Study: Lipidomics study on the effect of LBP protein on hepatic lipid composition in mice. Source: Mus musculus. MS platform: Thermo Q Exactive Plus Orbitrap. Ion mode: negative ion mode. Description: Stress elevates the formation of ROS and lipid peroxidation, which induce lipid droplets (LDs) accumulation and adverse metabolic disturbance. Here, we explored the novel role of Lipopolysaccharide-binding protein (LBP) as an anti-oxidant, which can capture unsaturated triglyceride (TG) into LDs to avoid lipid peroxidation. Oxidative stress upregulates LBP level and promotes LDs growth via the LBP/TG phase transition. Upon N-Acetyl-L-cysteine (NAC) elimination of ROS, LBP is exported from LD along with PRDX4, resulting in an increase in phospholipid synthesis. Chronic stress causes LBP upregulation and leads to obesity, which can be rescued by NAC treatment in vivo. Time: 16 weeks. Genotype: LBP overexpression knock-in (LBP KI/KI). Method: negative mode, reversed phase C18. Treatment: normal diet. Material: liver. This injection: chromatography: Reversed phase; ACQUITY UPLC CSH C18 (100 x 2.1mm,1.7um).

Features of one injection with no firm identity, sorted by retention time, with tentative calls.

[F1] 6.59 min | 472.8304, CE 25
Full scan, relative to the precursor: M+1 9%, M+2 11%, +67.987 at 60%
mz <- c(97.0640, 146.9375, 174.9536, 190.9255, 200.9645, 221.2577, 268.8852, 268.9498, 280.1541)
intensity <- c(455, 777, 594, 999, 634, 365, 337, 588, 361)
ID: Reads as inorganic or metal-containing ion.

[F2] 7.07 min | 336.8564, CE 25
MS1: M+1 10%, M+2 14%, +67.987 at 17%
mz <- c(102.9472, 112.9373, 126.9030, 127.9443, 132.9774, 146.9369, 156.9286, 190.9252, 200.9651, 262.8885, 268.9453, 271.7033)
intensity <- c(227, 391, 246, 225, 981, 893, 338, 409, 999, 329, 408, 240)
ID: Reads as inorganic or metal-containing ion.

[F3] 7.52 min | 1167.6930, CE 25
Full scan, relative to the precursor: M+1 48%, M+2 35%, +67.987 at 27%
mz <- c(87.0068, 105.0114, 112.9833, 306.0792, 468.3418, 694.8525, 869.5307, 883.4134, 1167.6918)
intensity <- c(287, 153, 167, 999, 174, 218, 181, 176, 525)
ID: Tentative composition C57H103N2O22-. A better scan would help confirm this.

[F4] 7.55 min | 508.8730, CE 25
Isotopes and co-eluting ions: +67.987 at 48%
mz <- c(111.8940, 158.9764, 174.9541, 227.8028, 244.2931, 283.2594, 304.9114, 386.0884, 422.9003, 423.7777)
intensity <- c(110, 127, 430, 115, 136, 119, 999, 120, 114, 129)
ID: Reads as inorganic or metal-containing ion.

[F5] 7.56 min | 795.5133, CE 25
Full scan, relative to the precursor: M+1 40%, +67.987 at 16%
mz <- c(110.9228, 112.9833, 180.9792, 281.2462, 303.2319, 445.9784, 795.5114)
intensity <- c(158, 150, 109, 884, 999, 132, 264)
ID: Tentative composition C44H76O10P-.

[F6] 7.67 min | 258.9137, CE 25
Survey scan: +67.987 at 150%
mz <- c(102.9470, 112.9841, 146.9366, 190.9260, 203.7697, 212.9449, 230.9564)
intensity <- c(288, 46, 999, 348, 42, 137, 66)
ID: Reads as inorganic or metal-containing ion.

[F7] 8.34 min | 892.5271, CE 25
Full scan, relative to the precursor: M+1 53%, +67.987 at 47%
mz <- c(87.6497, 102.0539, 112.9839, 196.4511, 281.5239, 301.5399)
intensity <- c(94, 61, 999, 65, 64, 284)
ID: Tentative composition C46H80NNaO12P-. This ion alone may not settle the call.
Peak assignments: 112.9839 C2H2NaO4-

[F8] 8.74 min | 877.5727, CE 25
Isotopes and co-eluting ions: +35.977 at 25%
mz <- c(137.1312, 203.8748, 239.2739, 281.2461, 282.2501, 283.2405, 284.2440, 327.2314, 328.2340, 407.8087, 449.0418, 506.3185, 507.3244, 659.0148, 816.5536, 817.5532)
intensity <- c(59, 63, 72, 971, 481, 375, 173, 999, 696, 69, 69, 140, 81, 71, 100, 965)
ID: Tentative composition C49H83NO10P-. The selected precursor is its M+1 isotope peak.
